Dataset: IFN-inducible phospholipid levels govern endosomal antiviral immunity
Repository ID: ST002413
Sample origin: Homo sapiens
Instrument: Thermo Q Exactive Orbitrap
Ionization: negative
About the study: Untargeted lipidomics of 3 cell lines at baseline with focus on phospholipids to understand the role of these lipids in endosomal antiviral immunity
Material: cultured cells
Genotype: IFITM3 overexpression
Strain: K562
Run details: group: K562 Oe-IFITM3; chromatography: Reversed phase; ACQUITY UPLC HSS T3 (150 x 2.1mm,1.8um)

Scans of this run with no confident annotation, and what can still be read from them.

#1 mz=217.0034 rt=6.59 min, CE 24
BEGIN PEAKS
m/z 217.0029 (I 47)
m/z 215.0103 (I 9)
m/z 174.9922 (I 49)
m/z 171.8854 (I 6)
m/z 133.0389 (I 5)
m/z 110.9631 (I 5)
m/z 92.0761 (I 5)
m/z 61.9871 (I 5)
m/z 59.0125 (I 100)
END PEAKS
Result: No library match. Ranked ion formulas (unconfirmed): C4H11O6P2- (score 0.58, explains 61%). Top candidate: [M-H]- of C4H12O6P2. Mass differences fit C2H2O to 174.9922.

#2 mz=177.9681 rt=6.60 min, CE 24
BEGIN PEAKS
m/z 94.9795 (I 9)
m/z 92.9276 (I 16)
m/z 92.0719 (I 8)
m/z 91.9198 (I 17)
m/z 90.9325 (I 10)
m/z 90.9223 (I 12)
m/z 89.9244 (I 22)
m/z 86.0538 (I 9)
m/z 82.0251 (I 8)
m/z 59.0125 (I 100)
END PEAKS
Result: Likely inorganic or metal-containing ion. Confidence 0.80.

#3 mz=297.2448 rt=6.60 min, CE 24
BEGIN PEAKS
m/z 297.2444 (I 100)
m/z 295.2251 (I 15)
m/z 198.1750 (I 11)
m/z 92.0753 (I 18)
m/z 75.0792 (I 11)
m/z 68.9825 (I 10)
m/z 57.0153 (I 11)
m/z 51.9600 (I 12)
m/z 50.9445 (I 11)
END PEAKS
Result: Best ion formula, uncertain: C18H33O3-. This scan alone may not settle the call. The spectrum may be mixed.

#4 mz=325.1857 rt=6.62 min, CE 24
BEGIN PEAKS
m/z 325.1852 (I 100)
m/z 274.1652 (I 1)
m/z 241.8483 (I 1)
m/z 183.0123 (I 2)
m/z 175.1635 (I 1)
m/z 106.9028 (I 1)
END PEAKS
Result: Best ion formula, uncertain: C18H29O3S-. This scan alone may not settle the call.

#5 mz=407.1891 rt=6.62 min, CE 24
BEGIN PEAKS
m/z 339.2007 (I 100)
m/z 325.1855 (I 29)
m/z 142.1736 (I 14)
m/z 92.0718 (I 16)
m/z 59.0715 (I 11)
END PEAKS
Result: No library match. No confident formula.

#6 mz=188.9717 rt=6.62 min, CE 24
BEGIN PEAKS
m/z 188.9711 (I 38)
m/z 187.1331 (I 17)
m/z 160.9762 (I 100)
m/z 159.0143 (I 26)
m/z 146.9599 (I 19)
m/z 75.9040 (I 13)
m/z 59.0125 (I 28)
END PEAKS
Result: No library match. No confident formula. Mass differences fit CO to 160.9762.

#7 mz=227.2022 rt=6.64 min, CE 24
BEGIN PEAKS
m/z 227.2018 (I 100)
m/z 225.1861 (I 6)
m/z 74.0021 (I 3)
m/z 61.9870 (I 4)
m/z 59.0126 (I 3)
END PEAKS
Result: Composition C14H27O2-; not identified further. This scan alone may not settle the call.

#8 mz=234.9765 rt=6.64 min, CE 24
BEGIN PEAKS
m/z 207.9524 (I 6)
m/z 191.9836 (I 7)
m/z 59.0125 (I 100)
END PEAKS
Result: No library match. Ranked ion formulas (unconfirmed): C6H4ClN2O6- (score 0.44, explains 68%).

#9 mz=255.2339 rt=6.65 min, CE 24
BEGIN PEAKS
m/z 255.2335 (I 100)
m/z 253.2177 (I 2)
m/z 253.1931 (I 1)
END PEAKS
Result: Composition C16H31O2-; not identified further. This scan alone may not settle the call.

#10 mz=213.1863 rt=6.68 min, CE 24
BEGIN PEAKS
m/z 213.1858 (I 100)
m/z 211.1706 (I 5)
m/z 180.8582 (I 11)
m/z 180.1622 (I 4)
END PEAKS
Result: Best ion formula, uncertain: C13H25O2-.

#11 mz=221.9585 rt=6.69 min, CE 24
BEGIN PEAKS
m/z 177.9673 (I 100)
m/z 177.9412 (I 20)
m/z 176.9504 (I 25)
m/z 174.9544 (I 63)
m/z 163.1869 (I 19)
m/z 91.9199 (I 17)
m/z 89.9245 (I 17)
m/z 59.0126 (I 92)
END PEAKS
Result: Likely inorganic or metal-containing ion. Confidence 0.80.

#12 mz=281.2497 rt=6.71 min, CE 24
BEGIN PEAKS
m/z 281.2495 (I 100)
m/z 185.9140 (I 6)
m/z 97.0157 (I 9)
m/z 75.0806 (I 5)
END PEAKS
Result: Best ion formula, uncertain: C18H33O2-. This scan alone may not settle the call.

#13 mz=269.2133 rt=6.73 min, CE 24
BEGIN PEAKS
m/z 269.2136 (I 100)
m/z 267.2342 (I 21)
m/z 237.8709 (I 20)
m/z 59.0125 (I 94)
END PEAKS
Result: Best ion formula, uncertain: C16H29O3-. This scan alone may not settle the call. Confidence 0.70. The spectrum may be mixed.

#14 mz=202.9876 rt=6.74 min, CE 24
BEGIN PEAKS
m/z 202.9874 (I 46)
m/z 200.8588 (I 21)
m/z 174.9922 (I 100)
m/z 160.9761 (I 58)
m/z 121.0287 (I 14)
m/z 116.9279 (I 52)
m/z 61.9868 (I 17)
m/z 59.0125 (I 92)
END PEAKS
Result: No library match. No confident formula. Mass differences fit CO to 174.9922, C2H2O to 160.9761.

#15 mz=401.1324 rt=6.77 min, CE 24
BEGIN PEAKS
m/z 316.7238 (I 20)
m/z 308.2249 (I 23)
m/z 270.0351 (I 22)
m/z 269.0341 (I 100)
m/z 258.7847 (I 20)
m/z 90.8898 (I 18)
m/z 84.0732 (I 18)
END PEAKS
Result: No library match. Ranked ion formulas (unconfirmed): C27H17N2O2- (score 0.09, explains 40%).

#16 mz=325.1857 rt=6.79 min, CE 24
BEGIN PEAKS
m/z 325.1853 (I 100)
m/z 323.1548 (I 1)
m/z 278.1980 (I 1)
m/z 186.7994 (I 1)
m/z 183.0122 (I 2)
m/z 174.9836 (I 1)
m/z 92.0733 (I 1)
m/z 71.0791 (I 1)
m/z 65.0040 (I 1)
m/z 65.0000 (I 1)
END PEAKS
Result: Best ion formula, uncertain: C18H29O3S-. This scan alone may not settle the call.

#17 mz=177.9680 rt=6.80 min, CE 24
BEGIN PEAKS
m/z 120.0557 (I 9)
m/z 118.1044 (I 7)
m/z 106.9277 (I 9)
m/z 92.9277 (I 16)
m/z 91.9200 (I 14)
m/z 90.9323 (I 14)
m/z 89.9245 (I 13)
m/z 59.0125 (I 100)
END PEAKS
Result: Likely inorganic or metal-containing ion. Confidence 0.80.

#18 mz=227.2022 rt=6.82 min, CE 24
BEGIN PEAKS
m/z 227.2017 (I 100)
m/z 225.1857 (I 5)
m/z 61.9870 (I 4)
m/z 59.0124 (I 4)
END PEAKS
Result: Composition C14H27O2-; not identified further. This scan alone may not settle the call.

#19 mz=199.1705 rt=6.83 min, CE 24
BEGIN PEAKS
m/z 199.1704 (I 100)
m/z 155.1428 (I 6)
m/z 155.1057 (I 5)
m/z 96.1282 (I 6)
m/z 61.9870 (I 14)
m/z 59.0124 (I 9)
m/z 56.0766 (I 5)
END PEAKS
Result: Best ion formula, uncertain: C12H23O2-.

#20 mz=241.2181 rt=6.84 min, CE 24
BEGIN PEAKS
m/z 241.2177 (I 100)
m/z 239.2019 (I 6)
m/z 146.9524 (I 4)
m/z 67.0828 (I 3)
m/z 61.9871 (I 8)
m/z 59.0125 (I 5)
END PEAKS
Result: Best ion formula, uncertain: C15H29O2-.

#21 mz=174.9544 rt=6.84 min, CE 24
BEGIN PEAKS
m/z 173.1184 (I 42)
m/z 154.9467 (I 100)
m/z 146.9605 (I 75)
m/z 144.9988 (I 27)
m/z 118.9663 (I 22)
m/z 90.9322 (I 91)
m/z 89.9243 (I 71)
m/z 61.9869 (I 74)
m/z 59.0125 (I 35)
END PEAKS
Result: Likely inorganic or metal-containing ion. Confidence 0.80.

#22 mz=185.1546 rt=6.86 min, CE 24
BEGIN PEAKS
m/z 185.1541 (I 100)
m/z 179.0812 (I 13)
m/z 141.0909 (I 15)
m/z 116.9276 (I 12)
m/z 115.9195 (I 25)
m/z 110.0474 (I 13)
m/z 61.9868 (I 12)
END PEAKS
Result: Best ion formula, uncertain: C11H21O2-. This scan alone may not settle the call. The spectrum may be mixed.

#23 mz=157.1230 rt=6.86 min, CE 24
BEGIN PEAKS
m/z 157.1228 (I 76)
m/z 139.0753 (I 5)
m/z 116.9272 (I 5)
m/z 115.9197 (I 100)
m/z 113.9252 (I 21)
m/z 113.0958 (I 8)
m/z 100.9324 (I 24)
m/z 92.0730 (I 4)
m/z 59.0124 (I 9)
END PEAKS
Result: Best ion formula, uncertain: C9H17O2-. Much of the strong signal is not assigned to this ion.

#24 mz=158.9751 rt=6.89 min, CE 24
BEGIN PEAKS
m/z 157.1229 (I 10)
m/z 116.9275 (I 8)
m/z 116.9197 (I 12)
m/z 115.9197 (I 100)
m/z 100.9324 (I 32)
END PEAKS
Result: Likely inorganic or metal-containing ion. Confidence 0.80.

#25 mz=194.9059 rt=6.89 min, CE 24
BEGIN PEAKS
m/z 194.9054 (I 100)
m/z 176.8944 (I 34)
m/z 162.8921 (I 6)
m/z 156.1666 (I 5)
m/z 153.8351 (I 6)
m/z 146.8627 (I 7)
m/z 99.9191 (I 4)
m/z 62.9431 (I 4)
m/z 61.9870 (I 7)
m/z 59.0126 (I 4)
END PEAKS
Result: Likely inorganic or metal-containing ion. Confidence 0.80.

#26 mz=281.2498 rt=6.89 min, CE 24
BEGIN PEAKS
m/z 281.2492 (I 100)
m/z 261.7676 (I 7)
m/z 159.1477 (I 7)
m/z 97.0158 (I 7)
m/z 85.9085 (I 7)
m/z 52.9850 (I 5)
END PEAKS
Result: Best ion formula, uncertain: C18H33O2-. This scan alone may not settle the call.

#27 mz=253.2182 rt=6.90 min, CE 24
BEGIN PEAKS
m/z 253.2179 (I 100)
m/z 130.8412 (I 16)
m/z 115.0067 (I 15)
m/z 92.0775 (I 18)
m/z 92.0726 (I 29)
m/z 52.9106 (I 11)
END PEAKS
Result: Best ion formula, uncertain: C16H29O2-. This scan alone may not settle the call.

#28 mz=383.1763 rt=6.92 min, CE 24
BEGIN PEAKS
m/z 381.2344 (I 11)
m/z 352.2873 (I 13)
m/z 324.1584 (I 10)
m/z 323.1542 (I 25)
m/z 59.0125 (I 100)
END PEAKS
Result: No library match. Ranked ion formulas (unconfirmed): C22H24FN2O3- (score 0.08, explains 72%). Mass differences fit C2H4O2 to 323.1542.

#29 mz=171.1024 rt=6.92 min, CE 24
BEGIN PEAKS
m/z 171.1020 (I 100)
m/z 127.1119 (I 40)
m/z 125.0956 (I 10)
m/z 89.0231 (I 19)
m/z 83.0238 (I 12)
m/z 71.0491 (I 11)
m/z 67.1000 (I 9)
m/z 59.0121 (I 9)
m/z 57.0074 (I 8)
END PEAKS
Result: Best ion formula, uncertain: C9H15O3-. This scan alone may not settle the call. The spectrum may be mixed.

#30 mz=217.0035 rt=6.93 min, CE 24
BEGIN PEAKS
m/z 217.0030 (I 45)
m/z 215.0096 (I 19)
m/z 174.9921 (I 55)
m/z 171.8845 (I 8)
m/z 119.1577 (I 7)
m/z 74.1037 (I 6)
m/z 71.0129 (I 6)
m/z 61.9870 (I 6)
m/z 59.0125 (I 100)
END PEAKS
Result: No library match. Ranked ion formulas (unconfirmed): C5H5N4O4S- (score 0.83, explains 65%). Top candidate: [M-H]- of C5H6N4O4S. Mass differences fit C2H2O to 174.9921.

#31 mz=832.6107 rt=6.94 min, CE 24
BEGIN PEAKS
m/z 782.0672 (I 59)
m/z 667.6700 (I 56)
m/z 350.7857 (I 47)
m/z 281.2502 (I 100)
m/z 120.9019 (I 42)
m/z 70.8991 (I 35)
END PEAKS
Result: Tentatively the lipid PC 36:1 (C44H86NO8P, [M+HCOO]-). Much of the strong signal is not assigned to this ion.

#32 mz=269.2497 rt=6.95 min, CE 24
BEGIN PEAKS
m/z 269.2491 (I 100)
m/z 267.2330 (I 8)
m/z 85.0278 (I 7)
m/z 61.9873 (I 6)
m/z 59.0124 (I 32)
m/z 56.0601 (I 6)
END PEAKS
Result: Best ion formula, uncertain: C17H33O2-. The spectrum may be mixed.

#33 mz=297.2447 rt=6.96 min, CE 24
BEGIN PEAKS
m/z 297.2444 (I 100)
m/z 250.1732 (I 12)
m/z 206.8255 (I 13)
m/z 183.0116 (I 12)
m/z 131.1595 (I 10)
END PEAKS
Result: Best ion formula, uncertain: C18H33O3-. This scan alone may not settle the call. The spectrum may be mixed.

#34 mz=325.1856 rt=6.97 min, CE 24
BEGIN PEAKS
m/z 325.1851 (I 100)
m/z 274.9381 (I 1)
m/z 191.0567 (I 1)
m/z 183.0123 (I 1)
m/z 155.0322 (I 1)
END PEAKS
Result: Best ion formula, uncertain: C18H29O3S-. This scan alone may not settle the call.
